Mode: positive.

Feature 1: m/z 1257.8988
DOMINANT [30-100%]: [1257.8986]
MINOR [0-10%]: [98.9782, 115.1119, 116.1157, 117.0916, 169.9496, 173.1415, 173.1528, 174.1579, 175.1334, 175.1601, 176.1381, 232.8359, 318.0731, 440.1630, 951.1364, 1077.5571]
Small ions: 117.0916 C6H13O2+, 115.1119 C7H15O+. Formula: undetermined. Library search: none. tR 6.8 min.

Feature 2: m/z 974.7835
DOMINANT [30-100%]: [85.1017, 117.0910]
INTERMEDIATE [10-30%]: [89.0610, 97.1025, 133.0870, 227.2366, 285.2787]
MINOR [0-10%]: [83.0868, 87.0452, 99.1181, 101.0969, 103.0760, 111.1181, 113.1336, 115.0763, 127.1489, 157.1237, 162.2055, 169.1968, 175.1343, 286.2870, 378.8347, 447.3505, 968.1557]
Small ions: 127.1489 C9H19+, 117.0910 C6H13O2+, 103.0760 C5H11O2+, 101.0969 C6H13O+, 85.1017 C6H13+. Formula: undetermined. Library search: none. tR 7.0 min.

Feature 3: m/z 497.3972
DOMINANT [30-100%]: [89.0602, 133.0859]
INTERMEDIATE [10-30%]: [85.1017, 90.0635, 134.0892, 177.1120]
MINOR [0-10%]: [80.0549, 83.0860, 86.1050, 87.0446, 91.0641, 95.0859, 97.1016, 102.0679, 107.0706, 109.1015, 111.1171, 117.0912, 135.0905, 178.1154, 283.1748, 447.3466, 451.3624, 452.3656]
Small ions: 89.0602 C4H9O2+, 87.0446 C4H7O2+, 85.1017 C6H13+. Commonly read as 89.0602 (polyethylene glycol unit), though other structures fit. Formula: undetermined. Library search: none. tR 5.5 min.

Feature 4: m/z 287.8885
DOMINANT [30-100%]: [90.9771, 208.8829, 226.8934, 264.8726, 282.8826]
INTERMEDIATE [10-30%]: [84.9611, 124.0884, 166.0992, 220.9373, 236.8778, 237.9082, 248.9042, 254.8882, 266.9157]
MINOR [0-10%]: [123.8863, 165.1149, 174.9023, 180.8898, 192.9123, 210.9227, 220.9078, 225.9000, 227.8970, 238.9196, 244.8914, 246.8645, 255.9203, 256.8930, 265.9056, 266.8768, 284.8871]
Likely inorganic or metal-containing ion. tR 8.3 min.

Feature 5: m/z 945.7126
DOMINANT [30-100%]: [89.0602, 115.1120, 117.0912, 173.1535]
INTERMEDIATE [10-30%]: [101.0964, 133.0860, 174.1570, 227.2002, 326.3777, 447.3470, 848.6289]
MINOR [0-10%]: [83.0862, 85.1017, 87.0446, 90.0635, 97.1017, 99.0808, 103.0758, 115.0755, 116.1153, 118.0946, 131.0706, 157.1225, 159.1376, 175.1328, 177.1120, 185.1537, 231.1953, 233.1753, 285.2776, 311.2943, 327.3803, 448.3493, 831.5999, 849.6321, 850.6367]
Small ions: 117.0912 C6H13O2+, 115.1120 C7H15O+, 115.0755 C6H11O2+, 101.0964 C6H13O+, 97.1017 C7H13+, 89.0602 C4H9O2+, 87.0446 C4H7O2+, 85.1017 C6H13+. Commonly read as 89.0602 (polyethylene glycol unit), though other structures fit. Formula: undetermined. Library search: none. tR 6.0 min.

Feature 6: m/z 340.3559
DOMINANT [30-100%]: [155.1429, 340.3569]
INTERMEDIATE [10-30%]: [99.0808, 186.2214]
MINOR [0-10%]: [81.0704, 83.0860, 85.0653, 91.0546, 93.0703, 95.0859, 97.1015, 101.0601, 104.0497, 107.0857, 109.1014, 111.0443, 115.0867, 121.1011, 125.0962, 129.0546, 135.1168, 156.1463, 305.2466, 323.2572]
C22H46NO+; most likely C22H46NO as [M]+. No structure assigned. tR 5.2 min.
Possible structures for C22H46NO [M]+ (probability): CCCCCCCCCC[N+](C)(C)CCCCCCCCC(C)=O (in silico), p=0.21; none of these, p=0.79
Fragment ions: 81.0704 C6H9+; 83.0860 C6H11+; 85.0653 C5H9O+; 95.0859 C7H11+; 97.1015 C7H13+; 99.0808 C6H11O+; 109.1014 C8H13+; 155.1429 C10H19O+; 186.2214 C12H28N+; 340.3569 precursor

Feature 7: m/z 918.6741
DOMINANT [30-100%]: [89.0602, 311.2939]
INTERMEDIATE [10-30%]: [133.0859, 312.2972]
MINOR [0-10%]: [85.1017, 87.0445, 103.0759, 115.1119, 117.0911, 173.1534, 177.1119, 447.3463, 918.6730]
[M+NH4]+ of C46H92O16; a weak lead is CCCCCCCCCCCCCCCCCC(=O)OCCOCCOCCOCCOCCOCCOCCOCCOCCOCCOCCOCCOCCOCCO or something close to it. Likely class: Fatty Acyls. tR 6.0 min.
Possible structures for C46H92O16 [M+NH4]+ (probability): CCCCCCCCCCCCCCCCCC(=O)OCCOCCOCCOCCOCCOCCOCCOCCOCCOCCOCCOCCOCCOCCO, p=0.69; none of these, p=0.31
Fragment ions: 85.1017 C6H13+; 87.0445 C4H7O2+; 89.0602 C4H9O2+; 115.1119 C7H15O+; 117.0911 C6H13O2+; 173.1534 C10H21O2+; 177.1119 C8H17O4+; 311.2939 C20H39O2+; 918.6730 precursor

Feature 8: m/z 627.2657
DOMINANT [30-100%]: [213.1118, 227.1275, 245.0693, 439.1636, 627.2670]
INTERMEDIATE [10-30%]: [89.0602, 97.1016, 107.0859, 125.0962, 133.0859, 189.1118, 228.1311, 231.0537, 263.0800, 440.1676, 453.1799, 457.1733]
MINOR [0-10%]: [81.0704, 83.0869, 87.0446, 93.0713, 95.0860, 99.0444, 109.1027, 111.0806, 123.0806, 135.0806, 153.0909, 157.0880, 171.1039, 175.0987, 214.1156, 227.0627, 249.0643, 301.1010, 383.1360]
Small ions: 135.0806 C9H11O+, 125.0962 C8H13O+, 123.0806 C8H11O+, 111.0806 C7H11O+, 107.0859 C8H11+, 99.0444 C5H7O2+, 97.1016 C7H13+, 95.0860 C7H11+, 89.0602 C4H9O2+, 87.0446 C4H7O2+, 81.0704 C6H9+. Commonly read as 89.0602 (polyethylene glycol unit), though other structures fit. Formula: undetermined. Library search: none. tR 4.8 min.

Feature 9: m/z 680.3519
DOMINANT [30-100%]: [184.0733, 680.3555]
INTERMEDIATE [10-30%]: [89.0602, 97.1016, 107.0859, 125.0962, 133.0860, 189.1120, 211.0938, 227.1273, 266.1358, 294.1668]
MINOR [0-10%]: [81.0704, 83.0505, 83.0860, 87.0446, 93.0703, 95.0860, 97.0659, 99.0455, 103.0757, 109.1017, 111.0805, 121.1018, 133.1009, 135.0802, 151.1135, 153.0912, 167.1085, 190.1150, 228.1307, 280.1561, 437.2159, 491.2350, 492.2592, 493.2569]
Small ions: 125.0962 C8H13O+, 121.1018 C9H13+, 111.0805 C7H11O+, 109.1017 C8H13+, 107.0859 C8H11+, 103.0757 C5H11O2+, 97.1016 C7H13+, 95.0860 C7H11+, 93.0703 C7H9+, 89.0602 C4H9O2+, 87.0446 C4H7O2+, 83.0860 C6H11+, 81.0704 C6H9+. Commonly read as 89.0602 (polyethylene glycol unit), though other structures fit. Formula: undetermined. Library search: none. tR 5.0 min.

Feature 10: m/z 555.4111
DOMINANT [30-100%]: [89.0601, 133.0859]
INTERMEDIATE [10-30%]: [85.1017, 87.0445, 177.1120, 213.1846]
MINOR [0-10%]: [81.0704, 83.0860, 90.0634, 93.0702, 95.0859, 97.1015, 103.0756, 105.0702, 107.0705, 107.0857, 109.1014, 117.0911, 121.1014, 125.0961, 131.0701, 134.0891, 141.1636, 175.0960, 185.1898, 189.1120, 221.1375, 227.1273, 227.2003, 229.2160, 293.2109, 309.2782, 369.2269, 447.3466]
Ion formula probably C28H59O10+. Another ion of the same compound would help confirm this. tR 5.3 min.
Fragment ions: 81.0704 C6H9+; 83.0860 C6H11+; 85.1017 C6H13+; 87.0445 C4H7O2+; 89.0601 C4H9O2+; 95.0859 C7H11+; 97.1015 C7H13+; 107.0857 C8H11+; 109.1014 C8H13+; 117.0911 C6H13O2+; 125.0961 C8H13O+; 177.1120 C8H17O4+; 189.1120 C9H17O4+; 213.1846 C13H25O2+; 227.1273 C12H19O4+

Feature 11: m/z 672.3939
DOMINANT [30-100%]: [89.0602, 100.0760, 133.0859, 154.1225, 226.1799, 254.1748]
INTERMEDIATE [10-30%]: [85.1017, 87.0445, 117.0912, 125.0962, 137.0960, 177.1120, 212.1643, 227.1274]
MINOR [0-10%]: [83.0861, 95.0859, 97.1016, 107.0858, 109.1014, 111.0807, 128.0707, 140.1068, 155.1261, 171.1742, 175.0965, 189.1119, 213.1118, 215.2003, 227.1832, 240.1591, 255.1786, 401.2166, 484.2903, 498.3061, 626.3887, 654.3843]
Ion formula probably C34H58NO12+. tR 5.0 min.
Fragment ions: 83.0861 C6H11+; 85.1017 C6H13+; 87.0445 C4H7O2+; 89.0602 C4H9O2+; 95.0859 C7H11+; 97.1016 C7H13+; 100.0760 C5H10NO+; 109.1014 C8H13+; 111.0807 C7H11O+; 117.0912 C6H13O2+; 125.0962 C8H13O+; 128.0707 C6H10NO2+; 137.0960 C9H13O+; 140.1068 C8H14NO+; 154.1225 C9H16NO+; 175.0965 C8H15O4+; 177.1120 C8H17O4+; 189.1119 C9H17O4+; 212.1643 C12H22NO2+; 213.1118 C11H17O4+; 226.1799 C13H24NO2+; 227.1274 C12H19O4+; 240.1591 C13H22NO3+; 254.1748 C14H24NO3+; 401.2166 C20H33O8+; 484.2903 C25H42NO8+; 498.3061 C26H44NO8+; 626.3887 C33H56NO10+ loss of CH2O2; 654.3843 C34H56NO11+ loss of H2O

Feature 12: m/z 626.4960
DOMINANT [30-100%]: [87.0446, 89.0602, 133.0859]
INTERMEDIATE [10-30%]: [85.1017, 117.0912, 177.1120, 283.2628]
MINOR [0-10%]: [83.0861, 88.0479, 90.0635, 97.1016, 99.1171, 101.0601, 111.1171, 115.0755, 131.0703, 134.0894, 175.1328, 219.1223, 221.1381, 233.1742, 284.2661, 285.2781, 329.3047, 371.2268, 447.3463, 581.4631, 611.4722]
Small ions: 131.0703 C6H11O3+, 117.0912 C6H13O2+, 97.1016 C7H13+, 89.0602 C4H9O2+, 87.0446 C4H7O2+, 85.1017 C6H13+. Commonly read as 89.0602 (polyethylene glycol unit), though other structures fit. Formula: undetermined. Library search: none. tR 5.9 min.

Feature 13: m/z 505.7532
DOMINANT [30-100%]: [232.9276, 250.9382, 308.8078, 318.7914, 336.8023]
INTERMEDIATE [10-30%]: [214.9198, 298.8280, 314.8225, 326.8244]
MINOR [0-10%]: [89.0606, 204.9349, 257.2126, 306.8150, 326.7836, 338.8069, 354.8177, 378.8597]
Likely inorganic or metal-containing ion. tR 7.9 min.

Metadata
Listed for the study as a whole: Homo sapiens, environmental samples
Instrument: Orbitrap (Q-Exactive)
Study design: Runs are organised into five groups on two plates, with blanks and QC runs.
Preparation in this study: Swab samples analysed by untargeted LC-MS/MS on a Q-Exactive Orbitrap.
Material: swab
Accession: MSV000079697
